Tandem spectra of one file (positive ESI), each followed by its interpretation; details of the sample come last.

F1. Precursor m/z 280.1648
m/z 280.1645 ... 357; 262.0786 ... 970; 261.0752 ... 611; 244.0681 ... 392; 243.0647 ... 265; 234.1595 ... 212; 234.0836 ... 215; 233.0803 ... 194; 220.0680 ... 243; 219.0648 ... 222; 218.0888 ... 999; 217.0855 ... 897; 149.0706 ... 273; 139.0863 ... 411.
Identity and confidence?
Ion formula probably C14H22N3O3+. A better scan would help confirm this. Much of the strong signal is not assigned to this ion. tR 3.5 min.

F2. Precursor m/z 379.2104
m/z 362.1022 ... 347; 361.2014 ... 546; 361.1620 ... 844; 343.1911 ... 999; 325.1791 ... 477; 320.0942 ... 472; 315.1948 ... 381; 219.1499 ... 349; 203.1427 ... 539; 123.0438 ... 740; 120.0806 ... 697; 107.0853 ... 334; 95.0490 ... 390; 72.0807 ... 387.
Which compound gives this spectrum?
Neutral losses: 3 H2O to 325.1791, CH2O2 + H2O to 315.1948. Fragments with one fitting formula: 123.0438 C7H7O2+, 120.0806 C8H10N+, 107.0853 C8H11+, 95.0490 C6H7O+, 72.0807 C4H10N+. Possible markers: 120.0806 (phenylalanine immonium). tR 3.5 min.

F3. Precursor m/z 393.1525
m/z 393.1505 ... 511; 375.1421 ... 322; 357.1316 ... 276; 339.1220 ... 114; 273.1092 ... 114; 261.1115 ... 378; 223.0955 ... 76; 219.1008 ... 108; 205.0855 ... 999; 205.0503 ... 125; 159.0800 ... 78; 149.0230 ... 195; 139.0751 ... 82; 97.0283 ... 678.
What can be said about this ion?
Neutral losses: H2O to 375.1421, 2 H2O to 357.1316, 3 H2O to 339.1220, C5H8O4 to 261.1115. Fragments with one fitting formula: 97.0283 C5H5O2+. Formula candidates: C19H22N4NaO4+ 0.27; C14H26N4O7P+ 0.15. tR 3.5 min.

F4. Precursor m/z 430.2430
m/z 430.2429 ... 333 = C21H36NO8+ (precursor); 412.2840 ... 49; 217.1260 ... 59; 216.1227 ... 999 = C10H18NO4+; 214.1070 ... 73 = C10H16NO4+; 176.0915 ... 49 = C7H14NO4+; 159.0649 ... 211 = C7H11O4+ (*CCOC(=O)CCC(=O)OC); 123.1166 ... 258 = C9H15+; 115.0388 ... 92 = C5H7O3+ (*C(=O)CCC(=O)OC); 102.0912 ... 64 = C5H12NO+; 86.0963 ... 68 = C5H12N+; 84.0807 ... 71 = C5H10N+ tetrahydropyridinium (piperidine type); 81.0698 ... 77 = C6H9+; 58.0653 ... 94 = C3H8N+.
Identity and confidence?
Likely COC(=O)CCC(=O)OCCN1C(C)(C)CC(OC(=O)CCC(=O)OC)CC1(C)C (C21H35NO8, [M+H]+). (p = 0.75). tR 3.5 min.
Possible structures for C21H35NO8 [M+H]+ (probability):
  COC(=O)CCC(=O)OCCN1C(C)(C)CC(OC(=O)CCC(=O)OC)CC1(C)C: 0.75
  something else: 0.25

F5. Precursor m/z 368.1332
m/z 350.0699 ... 85; 349.0707 ... 154; 327.0464 ... 126; 289.1329 ... 95; 227.0813 ... 198; 221.1288 ... 103; 211.1147 ... 76; 210.1121 ... 682 = C11H16NO3+; 198.1123 ... 192 = C10H16NO3+; 196.0965 ... 87 = C10H14NO3+; 168.0652 ... 111 = C8H10NO3+; 154.0495 ... 999 = C7H8NO3+; 105.0698 ... 51 = C8H9+; 86.0964 ... 55.
Which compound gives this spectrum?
Ion formula probably C17H22NO8+. A better scan would help confirm this. (p = 0.81). tR 3.5 min.

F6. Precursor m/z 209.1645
m/z 209.1643 ... 999 = C12H21N2O+ (precursor); 194.0570 ... 63; 191.1539 ... 361 = C12H19N2+ (H2O lost); 191.0699 ... 80; 167.0699 ... 62; 165.1382 ... 487 = C10H17N2+ (C2H4O lost); 163.0750 ... 70; 149.0593 ... 32; 139.0750 ... 50; 139.0388 ... 33; 135.0803 ... 45 = C9H11O+ (C3H10N2 lost); 135.0438 ... 28; 123.0438 ... 52; 69.0334 ... 60 = C4H5O+.
Annotation?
Ion formula probably C12H21N2O+. (p = 0.81). tR 3.5 min.

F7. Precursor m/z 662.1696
m/z 324.0788 ... 71; 323.0753 ... 646 = C15H15O8+; 306.0682 ... 87; 305.0648 ... 898 = C15H13O7+; 287.0541 ... 59 = C15H11O6+; 269.0439 ... 126 = C15H9O5+; 263.0545 ... 287 = C13H11O6+; 262.0787 ... 87; 261.0752 ... 999 = C14H13O5+; 245.0438 ... 62 = C13H9O5+; 243.0647 ... 99 = C14H11O4+; 219.0647 ... 219 = C12H11O4+.
What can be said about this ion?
Ion formula probably C30H32NO16+. Another ion of the same compound would help confirm this. (p = 0.66). tR 3.5 min.

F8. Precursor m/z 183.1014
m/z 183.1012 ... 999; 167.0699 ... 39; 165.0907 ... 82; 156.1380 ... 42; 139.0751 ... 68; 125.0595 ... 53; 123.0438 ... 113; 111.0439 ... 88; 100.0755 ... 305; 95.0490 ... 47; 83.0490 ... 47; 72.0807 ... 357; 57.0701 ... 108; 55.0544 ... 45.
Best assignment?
The ion is C10H15O3+. tR 3.5 min.

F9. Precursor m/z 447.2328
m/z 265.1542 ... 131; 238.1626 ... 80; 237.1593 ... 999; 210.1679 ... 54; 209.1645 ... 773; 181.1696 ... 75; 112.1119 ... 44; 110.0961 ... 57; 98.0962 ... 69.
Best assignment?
Formula candidates: C20H35N2O9+ 0.73. If C20H35N2O9+: fragment formulas: 265.1542 C14H21N2O3+, 237.1593 C13H21N2O2+, 209.1645 C12H21N2O+, 181.1696 C11H21N2+, 112.1119 C7H14N+, 110.0961 C7H12N+, 98.0962 C6H12N+. tR 3.5 min.

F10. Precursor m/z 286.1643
m/z 269.1573 ... 48; 269.0440 ... 141; 268.1539 ... 498 = C14H22NO4+ (H2O lost); 259.0598 ... 73; 245.0440 ... 105; 243.0648 ... 122; 219.0648 ... 302; 217.0895 ... 46; 216.0863 ... 999 = C9H14NO5+ (C5H10 lost); 213.0543 ... 437; 198.0757 ... 298 = C9H12NO4+ (C5H12O lost); 191.0700 ... 61 = C11H11O3+ (C3H13NO2 lost); 163.0724 ... 113; 69.0334 ... 55 = C4H5O+.
Best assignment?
C14H24NO5+; most likely C14H23NO5 as [M+H]+. No structure assigned. A better scan would help confirm this. (p = 0.91). tR 3.5 min.

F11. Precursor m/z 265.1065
m/z 265.1064 ... 742 = C14H17O5+ (precursor); 221.0696 ... 60; 220.0682 ... 230; 219.0651 ... 49 = C12H11O4+ (C2H6O lost); 203.1063 ... 54 = C13H15O2+ (CH2O3 lost); 192.0734 ... 68; 169.0813 ... 52; 168.0778 ... 999 = C9H12O3+•; 167.0700 ... 83 = C9H11O3+ (C5H6O2 lost); 160.0754 ... 116; 139.0751 ... 65 = C8H11O2+; 139.0388 ... 87 = C7H7O3+; 112.0755 ... 86; 97.0283 ... 41 = C5H5O2+.
Identity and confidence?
C14H17O5+; most likely C14H16O5 as [M+H]+. No structure assigned. (p = 0.89). tR 3.6 min.
Possible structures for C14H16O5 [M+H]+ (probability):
  COc1cc(C(C)C2OC(=O)C=C2C)oc(=O)c1C: 0.49
  something else: 0.51

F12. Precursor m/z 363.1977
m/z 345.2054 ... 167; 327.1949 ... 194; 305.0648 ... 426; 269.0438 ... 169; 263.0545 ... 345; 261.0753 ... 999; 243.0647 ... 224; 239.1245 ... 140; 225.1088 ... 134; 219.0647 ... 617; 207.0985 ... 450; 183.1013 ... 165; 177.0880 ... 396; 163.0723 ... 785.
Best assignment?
Ion formula probably C13H27N6O6+. A better scan would help confirm this. tR 3.6 min.

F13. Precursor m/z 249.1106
m/z 249.1076 ... 470; 231.1368 ... 69; 189.0904 ... 51 = C12H13O2+ (C2H4O2 lost); 165.0544 ... 116 = C9H9O3+ (C5H8O lost); 145.0645 ... 49 = C10H9O+; 144.0805 ... 44; 140.0340 ... 58; 136.0755 ... 48; 136.0474 ... 49; 135.0438 ... 999 = C8H7O2+; 123.0439 ... 46 = C7H7O2+.
Annotation?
Ion formula probably C14H17O4+. A better scan would help confirm this. (p = 0.80). tR 3.6 min.

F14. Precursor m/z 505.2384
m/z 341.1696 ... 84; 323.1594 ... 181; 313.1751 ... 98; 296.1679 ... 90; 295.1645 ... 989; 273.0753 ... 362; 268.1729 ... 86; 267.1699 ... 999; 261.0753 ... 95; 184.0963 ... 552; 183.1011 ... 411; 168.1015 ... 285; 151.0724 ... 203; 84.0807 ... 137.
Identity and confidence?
Fragments with one fitting formula: 84.0807 C5H10N+. tR 3.6 min.

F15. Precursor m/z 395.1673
m/z 395.1660 ... 464 = C18H28NaO8+ (precursor); 377.1564 ... 264 = C18H26NaO7+ (H2O lost); 360.1491 ... 127; 359.1458 ... 999; 276.1283 ... 95; 275.1250 ... 967 = C14H20NaO4+; 241.1219 ... 64 = C16H17O2+; 163.0727 ... 50 = C8H12NaO2+; 145.1010 ... 43 = C11H13+; 125.0207 ... 234 = C4H6NaO3+; 123.0439 ... 81 = C7H7O2+; 102.0912 ... 41.
What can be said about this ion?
C18H28NaO8+; most likely C18H28O8 as [M+Na]+. No structure assigned. (p = 0.81). tR 3.6 min.

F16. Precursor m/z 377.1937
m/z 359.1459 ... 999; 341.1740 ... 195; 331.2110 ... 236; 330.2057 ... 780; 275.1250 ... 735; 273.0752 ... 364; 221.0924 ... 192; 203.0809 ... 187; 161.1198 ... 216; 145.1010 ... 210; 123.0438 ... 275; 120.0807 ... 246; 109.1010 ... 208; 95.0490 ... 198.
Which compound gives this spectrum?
Neutral losses: 2 H2O to 341.1740. Fragments with one fitting formula: 145.1010 C11H13+, 123.0438 C7H7O2+, 120.0807 C8H10N+, 109.1010 C8H13+, 95.0490 C6H7O+. Possible markers: 120.0807 (phenylalanine immonium). tR 3.6 min.

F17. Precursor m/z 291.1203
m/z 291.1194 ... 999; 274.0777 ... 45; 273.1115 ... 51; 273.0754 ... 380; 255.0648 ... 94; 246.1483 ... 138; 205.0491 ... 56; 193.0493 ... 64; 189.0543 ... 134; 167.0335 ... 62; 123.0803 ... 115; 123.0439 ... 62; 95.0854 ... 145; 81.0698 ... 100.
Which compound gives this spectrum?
Ion formula probably C14H20NaO5+. A better scan would help confirm this. tR 3.6 min.

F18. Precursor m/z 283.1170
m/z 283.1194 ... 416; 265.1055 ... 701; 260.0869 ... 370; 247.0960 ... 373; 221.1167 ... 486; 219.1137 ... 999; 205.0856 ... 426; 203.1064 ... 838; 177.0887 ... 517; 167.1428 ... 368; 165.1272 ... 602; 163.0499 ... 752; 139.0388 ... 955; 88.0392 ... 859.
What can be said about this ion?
Neutral losses: H2O to 265.1055, 2 H2O to 247.0960. Fragments with one fitting formula: 165.1272 C11H17O+, 139.0388 C7H7O3+, 88.0392 C3H6NO2+. tR 3.6 min.

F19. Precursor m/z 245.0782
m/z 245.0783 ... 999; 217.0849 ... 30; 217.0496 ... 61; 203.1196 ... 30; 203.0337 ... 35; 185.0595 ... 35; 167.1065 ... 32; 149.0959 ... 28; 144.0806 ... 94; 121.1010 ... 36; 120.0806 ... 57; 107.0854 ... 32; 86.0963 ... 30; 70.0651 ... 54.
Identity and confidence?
Fragments with one fitting formula: 149.0959 C10H13O+, 121.1010 C9H13+, 107.0854 C8H11+, 86.0963 C5H12N+, 70.0651 C4H8N+. Possible markers: 86.0963 (leucine or isoleucine immonium), 70.0651 (proline immonium). tR 3.6 min.

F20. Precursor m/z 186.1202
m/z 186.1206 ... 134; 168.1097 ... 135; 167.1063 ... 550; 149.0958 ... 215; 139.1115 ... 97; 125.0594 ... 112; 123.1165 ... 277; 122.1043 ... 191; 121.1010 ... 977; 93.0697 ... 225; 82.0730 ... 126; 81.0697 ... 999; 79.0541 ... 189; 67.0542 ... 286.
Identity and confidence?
C10H17O3+; most likely C10H16O3 as [M+H]+. No structure assigned. What was isolated is the M+1 isotope of that ion. (p = 0.88). tR 3.6 min.

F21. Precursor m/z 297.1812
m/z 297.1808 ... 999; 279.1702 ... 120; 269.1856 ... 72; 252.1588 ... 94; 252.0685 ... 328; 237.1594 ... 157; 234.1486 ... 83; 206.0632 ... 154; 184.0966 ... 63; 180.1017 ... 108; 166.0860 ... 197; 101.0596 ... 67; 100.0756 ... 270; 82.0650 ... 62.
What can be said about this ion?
Neutral losses: H2O to 279.1702, CO to 269.1856, C2H4O2 to 237.1594. Fragments with one fitting formula: 101.0596 C5H9O2+, 100.0756 C5H10NO+, 82.0650 C5H8N+. tR 3.6 min.

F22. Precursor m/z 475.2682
m/z 475.2699 ... 480 = C27H39O7+ (precursor); 457.2577 ... 320 = C27H37O6+ (H2O lost); 440.2505 ... 176; 439.2469 ... 999 = C27H35O5+ (2 H2O lost); 421.2365 ... 332 = C27H33O4+ (3 H2O lost); 403.2258 ... 100 = C27H31O3+ (H8O4 lost); 343.1897 ... 135 = C21H27O4+; 332.1485 ... 123; 325.1792 ... 178 = C21H25O3+; 307.1689 ... 98; 260.1489 ... 162; 149.0959 ... 116 = C10H13O+; 123.1166 ... 194 = C9H15+; 116.1068 ... 694.
Best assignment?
Ion formula probably C27H39O7+. (p = 0.89). tR 3.7 min.

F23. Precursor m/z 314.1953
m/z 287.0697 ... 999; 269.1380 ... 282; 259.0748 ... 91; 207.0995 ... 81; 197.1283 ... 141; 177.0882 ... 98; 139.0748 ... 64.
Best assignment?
The ion is C16H28NO5+. A better scan would help confirm this. Much of the strong signal is not assigned to this ion. tR 3.7 min.

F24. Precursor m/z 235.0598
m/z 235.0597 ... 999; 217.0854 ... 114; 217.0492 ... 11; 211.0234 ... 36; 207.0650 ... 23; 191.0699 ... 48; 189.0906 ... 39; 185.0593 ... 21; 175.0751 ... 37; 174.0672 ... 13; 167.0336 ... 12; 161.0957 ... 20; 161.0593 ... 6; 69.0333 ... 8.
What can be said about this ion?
The ion is C12H11O5+. May be an in-source fragment. tR 3.7 min.

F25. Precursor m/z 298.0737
m/z 298.0738 ... 371 = C13H16NO5S+ (precursor); 279.0763 ... 51; 258.0449 ... 45; 257.0416 ... 601; 253.0717 ... 84; 252.0685 ... 999 = C12H14NO3S+ (CH2O2 lost); 234.0580 ... 63 = C12H12NO2S+ (CH2O2 + H2O lost); 210.0582 ... 71 = C10H12NO2S+ (C3H4O3 lost); 206.0632 ... 410 = C11H12NOS+ (C2H4O4 lost); 173.0832 ... 93; 164.0525 ... 64 = C9H10NS+; 130.0650 ... 85 = C9H8N+; 100.0756 ... 61 = C5H10NO+; 74.0963 ... 51.
Annotation?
C13H16NO5S+; most likely C13H15NO5S as [M+H]+. No structure assigned. (p = 0.86). tR 3.7 min.

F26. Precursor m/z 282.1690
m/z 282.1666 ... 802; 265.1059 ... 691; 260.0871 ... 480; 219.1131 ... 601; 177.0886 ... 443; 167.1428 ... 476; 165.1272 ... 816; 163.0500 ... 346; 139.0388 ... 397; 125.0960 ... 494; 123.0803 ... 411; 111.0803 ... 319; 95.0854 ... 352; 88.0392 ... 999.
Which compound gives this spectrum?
Fragments with one fitting formula: 167.1428 C11H19O+, 165.1272 C11H17O+, 139.0388 C7H7O3+, 125.0960 C8H13O+, 123.0803 C8H11O+, 111.0803 C7H11O+, 95.0854 C7H11+, 88.0392 C3H6NO2+. tR 3.7 min.

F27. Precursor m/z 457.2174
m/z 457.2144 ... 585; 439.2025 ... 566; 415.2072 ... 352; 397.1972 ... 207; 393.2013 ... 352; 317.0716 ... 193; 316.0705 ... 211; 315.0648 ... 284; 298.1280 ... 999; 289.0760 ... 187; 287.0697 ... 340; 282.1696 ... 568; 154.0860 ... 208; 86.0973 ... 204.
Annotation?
Neutral losses: C2H2O to 415.2072, C2H4O2 to 397.1972, CH2O2 + H2O to 393.2013. Fragments with one fitting formula: 154.0860 C8H12NO2+. tR 3.7 min.

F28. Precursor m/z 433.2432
m/z 401.1700 ... 157; 302.1492 ... 47 = C16H20N3O3+; 217.0970 ... 308 = C12H13N2O2+; 169.0605 ... 44 = C7H9N2O3+; 161.0790 ... 66; 160.0755 ... 999 = C10H10NO+; 134.0963 ... 102 = C9H12N+; 132.0806 ... 106 = C9H10N+; 111.0552 ... 48 = C5H7N2O+; 58.0660 ... 76 = C3H8N+.
Identity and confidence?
Ion formula probably C22H33N4O5+. (p = 0.67). tR 3.7 min.
Possible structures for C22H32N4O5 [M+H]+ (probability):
  CC(C)CC1NC(=O)C(C)N(C)C(=O)CNC(=O)C(C(O)c2ccccc2)N(C)C1=O: 0.22
  something else: 0.78

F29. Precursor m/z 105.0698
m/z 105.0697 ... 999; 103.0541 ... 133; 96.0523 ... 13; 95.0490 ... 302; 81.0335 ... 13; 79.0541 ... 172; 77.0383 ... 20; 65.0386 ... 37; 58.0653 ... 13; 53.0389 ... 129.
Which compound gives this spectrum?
The ion is C8H9+. tR 3.7 min.

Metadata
Acquired on: Q Exactive
Run details: run type: pooled QC; method: C18 reverse phase, positive ESI, Q Exactive
Title: Chemical and Genetic Fungal Diversity
